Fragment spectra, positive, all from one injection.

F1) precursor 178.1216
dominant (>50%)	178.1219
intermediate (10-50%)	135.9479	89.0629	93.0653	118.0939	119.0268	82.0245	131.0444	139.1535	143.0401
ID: Ion formula probably C11H16NO+. This scan alone may not settle the call. Some main peaks are unassigned, so the spectrum may be mixed. tR 1.6 min.

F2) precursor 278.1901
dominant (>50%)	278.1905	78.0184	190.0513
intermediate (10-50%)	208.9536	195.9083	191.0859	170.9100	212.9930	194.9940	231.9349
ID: Ion formula probably C20H24N+. This scan alone may not settle the call. Some main peaks are unassigned, so the spectrum may be mixed. tR 1.7 min.

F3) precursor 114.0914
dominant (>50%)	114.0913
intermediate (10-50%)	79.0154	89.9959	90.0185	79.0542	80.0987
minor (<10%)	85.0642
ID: Ion formula probably C6H12NO+. tR 1.7 min.

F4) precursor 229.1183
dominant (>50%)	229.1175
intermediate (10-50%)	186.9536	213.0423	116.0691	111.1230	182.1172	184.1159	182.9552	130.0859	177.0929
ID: The ion is C10H17N2O4+. This scan alone may not settle the call. tR 1.7 min.

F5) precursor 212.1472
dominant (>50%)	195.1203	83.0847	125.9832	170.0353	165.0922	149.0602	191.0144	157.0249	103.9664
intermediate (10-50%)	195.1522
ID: Ion formula probably C12H22NS+. Some main peaks are unassigned, so the spectrum may be mixed. tR 1.9 min.

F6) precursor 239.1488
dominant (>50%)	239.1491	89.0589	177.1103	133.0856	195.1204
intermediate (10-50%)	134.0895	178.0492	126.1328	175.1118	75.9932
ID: Tentatively pentaethylene glycol, OCCOCCOCCOCCOCCO (C10H22O6, [M+H]+). tR 1.9 min.

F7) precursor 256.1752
dominant (>50%)	239.1502 [C10H23O6+]
intermediate (10-50%)	240.1524	133.0850 [C6H13O3+]
minor (<10%)	221.1413	177.1115 [C8H17O4+]	215.9947	151.0964 [C6H15O4+]	195.0967	195.1176	134.0885
ID: Likely pentaethylene glycol, OCCOCCOCCOCCOCCO (C10H22O6, [M+NH4]+). This scan alone may not settle the call. tR 1.9 min.
Possible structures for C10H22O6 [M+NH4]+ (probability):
pentaethylene glycol, OCCOCCOCCOCCOCCO (82%)
not listed (18%)

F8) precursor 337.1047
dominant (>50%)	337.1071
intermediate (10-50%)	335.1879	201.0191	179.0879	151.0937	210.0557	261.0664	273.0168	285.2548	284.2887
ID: Ion formula probably C18H18NaO5+. This ion alone may not settle the call. Some main peaks are unassigned, so the spectrum may be mixed. tR 2.0 min.

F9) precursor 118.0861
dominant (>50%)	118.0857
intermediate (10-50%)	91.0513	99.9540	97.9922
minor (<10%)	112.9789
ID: Ion formula probably C5H12NO2+. tR 2.0 min.

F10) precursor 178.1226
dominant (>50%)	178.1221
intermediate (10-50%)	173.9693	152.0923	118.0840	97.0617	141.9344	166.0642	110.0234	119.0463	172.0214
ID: Ion formula probably C11H16NO+. This scan alone may not settle the call. Some main peaks are unassigned, so the spectrum may be mixed. tR 2.0 min.

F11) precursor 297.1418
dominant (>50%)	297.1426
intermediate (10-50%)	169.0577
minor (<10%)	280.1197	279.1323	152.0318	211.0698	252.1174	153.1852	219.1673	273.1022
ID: Ion formula probably C12H22N2NaO5+. tR 2.1 min.

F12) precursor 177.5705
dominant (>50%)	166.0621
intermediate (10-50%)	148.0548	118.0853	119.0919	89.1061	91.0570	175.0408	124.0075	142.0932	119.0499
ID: No confident formula. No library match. tR 2.1 min.

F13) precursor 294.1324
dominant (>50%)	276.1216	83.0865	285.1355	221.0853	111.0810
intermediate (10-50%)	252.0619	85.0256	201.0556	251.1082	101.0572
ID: Ion formula probably C15H20NO5+. This scan alone may not settle the call. Some main peaks are unassigned, so the spectrum may be mixed. tR 2.1 min.

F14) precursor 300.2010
dominant (>50%)	283.1754 [C12H27O7+]
intermediate (10-50%)	284.1791	133.0843 [C6H13O3+]	177.1110
minor (<10%)	89.0600 [C4H9O2+]	298.1478	134.0930	239.1449	285.1830	195.1198
ID: Ion formula probably C12H30NO7+. This ion alone may not settle the call. tR 2.2 min.

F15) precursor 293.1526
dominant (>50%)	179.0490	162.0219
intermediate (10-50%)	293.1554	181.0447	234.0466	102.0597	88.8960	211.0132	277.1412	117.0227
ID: Ion formula probably C12H25N2O4S+. tR 2.3 min.

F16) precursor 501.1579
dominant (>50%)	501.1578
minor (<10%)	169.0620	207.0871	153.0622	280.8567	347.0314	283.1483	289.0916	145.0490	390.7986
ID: The ion is C20H30NaO13+. This ion alone may not settle the call. tR 2.3 min.

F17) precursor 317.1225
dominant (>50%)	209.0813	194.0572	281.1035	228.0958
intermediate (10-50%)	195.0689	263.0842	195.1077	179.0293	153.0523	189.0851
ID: Ion formula probably C14H21O8+. This scan alone may not settle the call. Some main peaks are unassigned, so the spectrum may be mixed. tR 2.3 min.

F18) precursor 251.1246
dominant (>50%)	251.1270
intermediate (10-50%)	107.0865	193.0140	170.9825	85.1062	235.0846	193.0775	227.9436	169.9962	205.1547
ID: Ion formula probably C12H20NaO4+. This scan alone may not settle the call. tR 2.4 min.

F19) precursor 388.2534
dominant (>50%)	371.2266 [C16H35O9+]
intermediate (10-50%)	133.0851 [C6H13O3+]	177.1131 [C8H17O4+]	207.1354	165.1279 [C11H17O+]	372.2319
minor (<10%)	388.2496 [precursor]	134.0875	375.2606	123.0750
ID: Likely Octaethylene glycol, OCCOCCOCCOCCOCCOCCOCCOCCO (C16H34O9, [M+NH4]+). This scan alone may not settle the call. tR 2.5 min.
Possible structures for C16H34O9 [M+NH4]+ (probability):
Octaethylene glycol, OCCOCCOCCOCCOCCOCCOCCOCCO (78%)
not listed (22%)

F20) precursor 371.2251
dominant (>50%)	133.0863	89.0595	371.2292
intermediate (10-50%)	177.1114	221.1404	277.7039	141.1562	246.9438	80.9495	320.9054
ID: Fragments with one fitting formula: 89.0595 C4H9O2+. No confident formula. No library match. tR 2.5 min.

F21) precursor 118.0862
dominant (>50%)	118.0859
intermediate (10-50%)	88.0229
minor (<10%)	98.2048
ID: Ion formula probably C5H12NO2+. This scan alone may not settle the call. tR 2.5 min.

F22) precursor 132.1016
dominant (>50%)	132.1010 [precursor]	86.0968 [C5H12N+]
intermediate (10-50%)	87.1002
minor (<10%)	104.0515
ID: Ion C6H14NO2+, likely [M+H]+ of C6H13NO2; structure open. Class: Carboxylic acids and derivatives. tR 2.5 min.
Possible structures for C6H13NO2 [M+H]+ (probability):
Isoleucine, CCC(C)C(N)C(=O)O (30%)
Leucine, CC(C)CC(N)C(=O)O (5%)
not listed (65%)

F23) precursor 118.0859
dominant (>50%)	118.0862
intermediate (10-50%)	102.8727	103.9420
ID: The ion is C5H12NO2+. This scan alone may not settle the call. tR 2.5 min.

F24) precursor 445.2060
dominant (>50%)	265.1437 [C15H21O4+]
intermediate (10-50%)	247.1289	266.1483
minor (<10%)	189.0926	280.9832	140.0648	229.1200 [C15H17O2+]	175.1511	191.1407	111.0421
ID: Ion C21H33O10+, likely [M+H]+ of C21H32O10; structure open. tR 2.6 min.
Possible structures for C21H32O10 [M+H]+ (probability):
dihydrophaseic acid 4-O-glucoside, CC(C=CC1(O)C2(C)COC1(C)CC(OC1OC(CO)C(O)C(O)C1O)C2)=CC(=O)O (43%)
not listed (57%)

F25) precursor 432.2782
dominant (>50%)	415.2547 [C18H39O10+]	432.2776 [precursor]
intermediate (10-50%)	416.2576	177.1136 [C8H17O4+]	133.0862 [C6H13O3+]	89.0604 [C4H9O2+]	327.2002 [C14H31O8+]
minor (<10%)	160.0408	417.2596	347.0273
ID: Likely Nonaethylene glycol, OCCOCCOCCOCCOCCOCCOCCOCCOCCO (C18H38O10, [M+NH4]+). Class: Organooxygen compounds. tR 2.6 min.
Possible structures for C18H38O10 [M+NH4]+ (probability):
Nonaethylene glycol, OCCOCCOCCOCCOCCOCCOCCOCCOCCO (82%)
not listed (18%)

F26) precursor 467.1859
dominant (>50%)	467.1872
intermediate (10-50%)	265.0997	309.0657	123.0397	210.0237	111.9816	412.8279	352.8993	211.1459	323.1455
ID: Ion formula probably C21H32NaO10+. This ion alone may not settle the call. Some main peaks are unassigned, so the spectrum may be mixed. tR 2.6 min.

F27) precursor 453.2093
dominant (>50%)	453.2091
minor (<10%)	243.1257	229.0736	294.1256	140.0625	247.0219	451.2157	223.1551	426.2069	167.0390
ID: The ion is C18H38KO10+. This ion alone may not settle the call. tR 2.6 min.

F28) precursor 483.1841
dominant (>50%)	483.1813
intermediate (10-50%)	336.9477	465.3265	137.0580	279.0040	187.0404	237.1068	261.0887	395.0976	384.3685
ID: The ion is C21H32NaO11+. This ion alone may not settle the call. Some main peaks are unassigned, so the spectrum may be mixed. tR 2.6 min.

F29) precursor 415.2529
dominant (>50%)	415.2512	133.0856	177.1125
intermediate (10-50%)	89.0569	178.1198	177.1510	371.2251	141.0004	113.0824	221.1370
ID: Likely Nonaethylene glycol, OCCOCCOCCOCCOCCOCCOCCOCCOCCO (C18H38O10, [M+H]+). tR 2.7 min.

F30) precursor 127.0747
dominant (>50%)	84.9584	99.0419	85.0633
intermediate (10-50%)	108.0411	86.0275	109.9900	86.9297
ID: The ion is C7H11O2+. This scan alone may not settle the call. Some main peaks are unassigned, so the spectrum may be mixed. tR 2.7 min.

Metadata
Organism or sample type: Homo sapiens
Mass spectrometer: maXis
Sample metadata: treatment: common beauty products applied; clinical group: healthy; method: C18 positive ESI, maXis Q-TOF; material: skin swab, Armpit; time: week 4
Project: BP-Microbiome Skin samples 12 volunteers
